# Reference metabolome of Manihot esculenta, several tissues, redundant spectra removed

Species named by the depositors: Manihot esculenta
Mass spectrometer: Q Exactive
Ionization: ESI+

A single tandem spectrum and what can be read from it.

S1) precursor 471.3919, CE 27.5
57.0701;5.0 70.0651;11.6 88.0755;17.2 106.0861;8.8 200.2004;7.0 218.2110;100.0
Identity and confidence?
Low-mass fragments fit 106.0861 C4H12NO2+, 88.0755 C4H10NO+, 70.0651 C4H8N+.
